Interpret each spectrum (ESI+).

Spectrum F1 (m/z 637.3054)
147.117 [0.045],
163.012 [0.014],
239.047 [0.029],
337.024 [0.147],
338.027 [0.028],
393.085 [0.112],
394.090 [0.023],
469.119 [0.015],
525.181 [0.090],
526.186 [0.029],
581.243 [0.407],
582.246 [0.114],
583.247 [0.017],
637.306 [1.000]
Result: Ion formula probably C33H51O8P2+. (p = 0.58). Observed at 596 s.
Chance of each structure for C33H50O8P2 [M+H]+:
- 0.29 CC(C)(C)c1ccc(OP2(=O)OCC3(CO2)COP(=O)(Oc2ccc(C(C)(C)C)cc2C(C)(C)C)OC3)c(C(C)(C)C)c1
- 0.71 something else
Assigned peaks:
- 637.306 precursor
- 581.243 C29H43O8P2+ loss of C4H8
- 525.181 C25H35O8P2+ loss of C8H16
- 393.085 C15H23O8P2+
- 147.117 C11H15+

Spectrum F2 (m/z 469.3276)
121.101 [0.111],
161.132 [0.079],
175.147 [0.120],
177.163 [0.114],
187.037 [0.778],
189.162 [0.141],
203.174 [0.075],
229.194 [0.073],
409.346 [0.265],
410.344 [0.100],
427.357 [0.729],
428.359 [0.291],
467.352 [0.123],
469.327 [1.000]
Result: Ion formula probably C28H46NaO4+. Observed at 596 s.

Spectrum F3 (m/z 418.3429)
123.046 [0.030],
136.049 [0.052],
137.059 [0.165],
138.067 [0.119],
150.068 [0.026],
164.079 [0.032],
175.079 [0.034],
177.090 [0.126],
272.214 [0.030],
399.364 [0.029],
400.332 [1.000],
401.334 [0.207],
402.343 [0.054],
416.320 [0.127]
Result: Losses from the precursor: H2O to 400.332. Candidate ion formulas, none certain: C25H44N3O2+ (score 0.86, explains 55%); C23H49NO3P+ (score 0.09, explains 54%). If right, neutral C25H43N3O2, [M+H]+. Assuming C25H44N3O2+: peaks explained: 400.332 C25H42N3O+, 177.090 C11H13O2+, 137.059 C8H9O2+, 136.049 C6H6N3O+. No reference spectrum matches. Observed at 599 s.

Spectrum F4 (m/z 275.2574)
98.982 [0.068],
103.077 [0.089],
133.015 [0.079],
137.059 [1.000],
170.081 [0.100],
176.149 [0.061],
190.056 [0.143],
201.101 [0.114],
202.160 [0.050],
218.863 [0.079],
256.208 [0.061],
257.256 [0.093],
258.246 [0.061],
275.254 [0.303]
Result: Ion formula probably C16H35O3+. Another ion of the same compound would help confirm this. Observed at 600 s.

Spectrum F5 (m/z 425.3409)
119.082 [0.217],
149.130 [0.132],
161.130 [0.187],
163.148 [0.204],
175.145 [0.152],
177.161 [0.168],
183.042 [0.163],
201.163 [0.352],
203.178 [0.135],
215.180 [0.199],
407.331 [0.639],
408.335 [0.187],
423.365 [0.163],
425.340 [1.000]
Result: The ion is C29H45O2+. Observed at 607 s.

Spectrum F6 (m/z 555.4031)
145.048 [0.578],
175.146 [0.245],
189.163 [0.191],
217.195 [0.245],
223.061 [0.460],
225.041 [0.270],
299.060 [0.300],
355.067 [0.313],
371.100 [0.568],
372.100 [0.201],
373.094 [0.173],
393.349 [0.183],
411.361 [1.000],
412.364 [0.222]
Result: Ion formula probably C35H55O5+. A better scan would help confirm this. (p = 0.81). Observed at 609 s.
Assigned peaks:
- 411.361 C29H47O+ loss of C6H8O4
- 393.349 C29H45+ loss of C6H10O5
- 223.061 C11H11O5+
- 217.195 C16H25+
- 189.163 C14H21+
- 175.146 C13H19+
- 145.048 C6H9O4+

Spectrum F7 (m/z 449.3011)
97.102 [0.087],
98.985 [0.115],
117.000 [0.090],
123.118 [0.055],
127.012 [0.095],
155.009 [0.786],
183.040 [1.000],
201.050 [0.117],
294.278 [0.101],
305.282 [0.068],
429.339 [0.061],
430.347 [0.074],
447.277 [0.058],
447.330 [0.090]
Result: Ion formula probably C23H46O6P+. Another ion of the same compound would help confirm this. (p = 0.53). Observed at 610 s.
Assigned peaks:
- 305.282 C21H37O+ loss of C2H9O5P
- 201.050 C5H14O6P+
- 183.040 C5H12O5P+
- 155.009 C3H8O5P+

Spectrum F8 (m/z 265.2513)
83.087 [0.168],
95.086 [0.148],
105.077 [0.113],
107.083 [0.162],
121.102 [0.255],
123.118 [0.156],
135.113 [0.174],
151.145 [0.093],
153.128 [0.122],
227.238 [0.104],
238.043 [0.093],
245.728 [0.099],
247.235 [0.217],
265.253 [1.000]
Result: The ion is C18H33O+. A better scan would help confirm this. Observed at 614 s.

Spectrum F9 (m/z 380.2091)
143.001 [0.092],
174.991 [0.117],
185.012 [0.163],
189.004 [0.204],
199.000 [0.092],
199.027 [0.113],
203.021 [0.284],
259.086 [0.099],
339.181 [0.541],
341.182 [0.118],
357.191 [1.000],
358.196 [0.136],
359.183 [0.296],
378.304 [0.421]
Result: Likely metal adduct ion. (p = 0.67). Observed at 616 s.

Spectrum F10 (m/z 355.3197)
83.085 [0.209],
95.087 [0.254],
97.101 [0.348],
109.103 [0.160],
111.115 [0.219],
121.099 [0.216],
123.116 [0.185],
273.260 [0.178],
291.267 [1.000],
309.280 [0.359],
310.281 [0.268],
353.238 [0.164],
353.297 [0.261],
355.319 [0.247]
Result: Fragments with one fitting formula: 123.116 C9H15+, 97.101 C7H13+, 83.085 C6H11+. Formula: undetermined. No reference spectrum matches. Observed at 618 s.

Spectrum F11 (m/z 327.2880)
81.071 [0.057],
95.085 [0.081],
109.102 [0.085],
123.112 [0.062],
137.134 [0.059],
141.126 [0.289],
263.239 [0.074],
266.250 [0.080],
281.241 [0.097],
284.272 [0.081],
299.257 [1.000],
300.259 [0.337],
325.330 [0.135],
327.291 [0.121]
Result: Ion formula probably C20H39O3+. A better scan would help confirm this. (p = 0.75). Observed at 618 s.
Assigned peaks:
- 327.291 precursor
- 299.257 C18H35O3+ loss of C2H4
- 141.126 C9H17O+ loss of C11H22O2
- 95.085 C7H11+

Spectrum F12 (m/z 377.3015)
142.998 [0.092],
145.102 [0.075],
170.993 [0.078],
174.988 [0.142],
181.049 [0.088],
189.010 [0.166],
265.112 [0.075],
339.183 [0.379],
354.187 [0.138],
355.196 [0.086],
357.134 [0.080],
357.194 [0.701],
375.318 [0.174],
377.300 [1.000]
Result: Fragments with one fitting formula: 142.998 C5H3O5+. Formula: undetermined. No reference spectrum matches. Observed at 618 s.

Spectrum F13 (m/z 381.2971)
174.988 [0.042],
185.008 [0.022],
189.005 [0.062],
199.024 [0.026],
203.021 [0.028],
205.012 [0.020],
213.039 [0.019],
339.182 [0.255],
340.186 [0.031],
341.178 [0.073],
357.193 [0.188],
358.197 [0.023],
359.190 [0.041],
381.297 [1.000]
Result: The ion is C21H42NaO4+. Another ion of the same compound would help confirm this. Observed at 622 s.

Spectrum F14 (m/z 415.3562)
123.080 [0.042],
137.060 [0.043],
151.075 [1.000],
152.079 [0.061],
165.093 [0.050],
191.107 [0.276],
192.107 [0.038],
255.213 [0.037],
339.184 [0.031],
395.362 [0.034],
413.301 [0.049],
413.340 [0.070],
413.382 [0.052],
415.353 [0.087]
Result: Ion formula probably C28H47O2+. A better scan would help confirm this. (p = 0.81). Observed at 623 s.
Chance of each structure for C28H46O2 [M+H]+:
- 0.10 CC(C)=CCCC(C)CCCC(C)CCCC1(C)CCc2cc(O)c(C)c(C)c2O1
- 0.08 CC(=CCCC1(C)CCc2cc(O)c(C)c(C)c2O1)CCCC(C)CCCC(C)C
- 0.07 CC(C)=CCCC(C)CCCC(C)CCCC1(C)CCc2c(C)c(O)cc(C)c2O1
- 0.06 CC(=CCCC(C)CCCC1(C)CCc2cc(O)c(C)c(C)c2O1)CCCC(C)C
- 0.05 CC(=CCCC1(C)CCc2c(C)c(O)cc(C)c2O1)CCCC(C)CCCC(C)C
- 0.64 something else
Assigned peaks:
- 415.353 precursor
- 191.107 C12H15O2+
- 151.075 C9H11O2+
- 137.060 C8H9O2+
- 123.080 C8H11O+

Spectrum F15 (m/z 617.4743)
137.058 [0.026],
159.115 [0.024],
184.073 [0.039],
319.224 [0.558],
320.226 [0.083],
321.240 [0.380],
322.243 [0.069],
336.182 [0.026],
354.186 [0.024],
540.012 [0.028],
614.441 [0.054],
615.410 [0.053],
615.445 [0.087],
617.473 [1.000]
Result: Ion C36H66NaO6+, likely [M+Na]+ of C36H66O6; structure open. (p = 0.74). Observed at 624 s.
Assigned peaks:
- 617.473 precursor
- 159.115 C12H15+
- 137.058 C8H9O2+

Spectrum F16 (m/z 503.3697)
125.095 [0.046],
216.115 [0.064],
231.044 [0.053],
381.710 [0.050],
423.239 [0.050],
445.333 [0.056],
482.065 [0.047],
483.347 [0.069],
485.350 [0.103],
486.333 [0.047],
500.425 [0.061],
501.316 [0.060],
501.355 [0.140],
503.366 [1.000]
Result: Formula: undetermined. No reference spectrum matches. Observed at 624 s.

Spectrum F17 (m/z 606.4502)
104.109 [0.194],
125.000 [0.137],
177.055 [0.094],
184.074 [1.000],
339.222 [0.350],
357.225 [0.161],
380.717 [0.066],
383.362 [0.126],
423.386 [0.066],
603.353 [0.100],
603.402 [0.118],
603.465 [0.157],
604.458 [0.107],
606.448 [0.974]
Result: Likely the lipid LPC 24:1 (C32H64NO7P, [M+H]+). Observed at 624 s.

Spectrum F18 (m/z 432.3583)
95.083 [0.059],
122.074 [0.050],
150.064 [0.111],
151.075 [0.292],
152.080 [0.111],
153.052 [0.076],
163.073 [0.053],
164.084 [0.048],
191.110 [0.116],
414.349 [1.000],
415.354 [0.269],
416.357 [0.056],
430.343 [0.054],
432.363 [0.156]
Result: Losses from the precursor: H2O to 414.349. Candidate ion formulas, none certain: C26H46N3O2+ (score 0.87, explains 61%); C24H51NO3P+ (score 0.10, explains 51%). If right, neutral C26H45N3O2, [M+H]+. Assuming C26H46N3O2+: fragment formulas: 414.349 C26H44N3O+, 151.075 C9H11O2+. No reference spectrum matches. Observed at 626 s.

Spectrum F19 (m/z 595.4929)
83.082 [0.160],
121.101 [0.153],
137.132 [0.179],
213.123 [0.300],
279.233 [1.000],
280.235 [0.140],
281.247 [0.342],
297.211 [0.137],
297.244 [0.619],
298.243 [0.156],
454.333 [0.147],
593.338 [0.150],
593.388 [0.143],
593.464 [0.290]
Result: Ion formula probably C36H67O6+. Observed at 626 s.

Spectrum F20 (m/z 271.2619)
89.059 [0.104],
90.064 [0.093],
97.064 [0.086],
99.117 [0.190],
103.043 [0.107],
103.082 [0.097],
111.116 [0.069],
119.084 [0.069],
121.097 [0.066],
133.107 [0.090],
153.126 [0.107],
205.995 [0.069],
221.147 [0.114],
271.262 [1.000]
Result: Ion C17H35O2+, likely [M+H]+ of C17H34O2; structure open. Observed at 632 s.

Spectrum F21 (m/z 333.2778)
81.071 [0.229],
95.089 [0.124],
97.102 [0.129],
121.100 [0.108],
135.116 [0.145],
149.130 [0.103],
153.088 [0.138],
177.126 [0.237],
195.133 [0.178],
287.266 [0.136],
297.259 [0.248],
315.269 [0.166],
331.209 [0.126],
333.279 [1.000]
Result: The ion is C22H37O2+. Observed at 633 s.

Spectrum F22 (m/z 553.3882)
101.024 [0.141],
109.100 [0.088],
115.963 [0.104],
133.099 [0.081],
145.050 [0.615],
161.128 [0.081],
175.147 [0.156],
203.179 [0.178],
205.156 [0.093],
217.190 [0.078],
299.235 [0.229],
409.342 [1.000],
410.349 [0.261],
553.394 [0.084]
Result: Fragments with one fitting formula: 101.024 C4H5O3+. Formula: undetermined. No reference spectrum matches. Observed at 633 s.

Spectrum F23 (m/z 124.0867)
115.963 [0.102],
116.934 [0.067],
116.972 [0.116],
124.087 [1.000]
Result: Ion C6H10N3+, likely [M+H]+ of C6H9N3; structure open. Observed at 637 s.

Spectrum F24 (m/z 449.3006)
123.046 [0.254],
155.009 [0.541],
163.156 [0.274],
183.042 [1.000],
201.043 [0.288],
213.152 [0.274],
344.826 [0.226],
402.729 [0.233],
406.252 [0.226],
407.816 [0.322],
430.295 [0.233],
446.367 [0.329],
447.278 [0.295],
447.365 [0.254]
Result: Fragments with one fitting formula: 163.156 C6H19N4O+. Formula: undetermined. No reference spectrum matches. Observed at 637 s.

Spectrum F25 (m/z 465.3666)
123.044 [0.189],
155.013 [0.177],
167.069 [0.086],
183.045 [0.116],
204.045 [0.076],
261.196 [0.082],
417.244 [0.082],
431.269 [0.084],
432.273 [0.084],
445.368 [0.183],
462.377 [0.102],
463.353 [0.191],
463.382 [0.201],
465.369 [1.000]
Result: Ion formula probably C30H50NaO2+. Another ion of the same compound would help confirm this. Observed at 637 s.

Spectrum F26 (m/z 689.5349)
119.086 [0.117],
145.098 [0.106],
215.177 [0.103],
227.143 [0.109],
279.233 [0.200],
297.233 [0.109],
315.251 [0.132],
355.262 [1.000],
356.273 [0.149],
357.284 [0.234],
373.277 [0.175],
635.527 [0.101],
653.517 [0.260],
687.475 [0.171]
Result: Ion formula probably C42H73O7+. A better scan would help confirm this. Observed at 642 s.

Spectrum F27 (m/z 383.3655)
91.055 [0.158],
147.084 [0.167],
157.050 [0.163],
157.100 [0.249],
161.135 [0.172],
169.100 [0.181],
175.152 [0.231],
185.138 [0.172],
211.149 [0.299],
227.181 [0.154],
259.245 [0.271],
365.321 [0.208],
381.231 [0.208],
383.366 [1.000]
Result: Ion formula probably C28H47+. A better scan would help confirm this. Much of the strong signal is not assigned to this ion. Observed at 642 s.

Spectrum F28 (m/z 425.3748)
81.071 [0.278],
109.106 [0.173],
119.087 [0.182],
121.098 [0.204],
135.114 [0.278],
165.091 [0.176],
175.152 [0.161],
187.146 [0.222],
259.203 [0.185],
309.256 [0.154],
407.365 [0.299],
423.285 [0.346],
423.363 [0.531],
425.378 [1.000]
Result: The ion is C30H49O+. A better scan would help confirm this. Observed at 643 s.

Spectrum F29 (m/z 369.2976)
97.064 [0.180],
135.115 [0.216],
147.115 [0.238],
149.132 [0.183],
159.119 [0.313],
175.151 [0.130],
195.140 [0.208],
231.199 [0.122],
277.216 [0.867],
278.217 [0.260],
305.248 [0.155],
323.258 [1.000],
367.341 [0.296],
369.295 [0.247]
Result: Ion formula probably C22H41O4+. Much of the strong signal is not assigned to this ion. Observed at 644 s.

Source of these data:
Species: Mus musculus
MS platform: Bruker impact HD (Q-TOF)
Preparation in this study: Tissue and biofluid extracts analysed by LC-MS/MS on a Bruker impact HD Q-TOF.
Treatment: saline (vehicle control)
Material: feces
Time: embryonic day 17.5
Study: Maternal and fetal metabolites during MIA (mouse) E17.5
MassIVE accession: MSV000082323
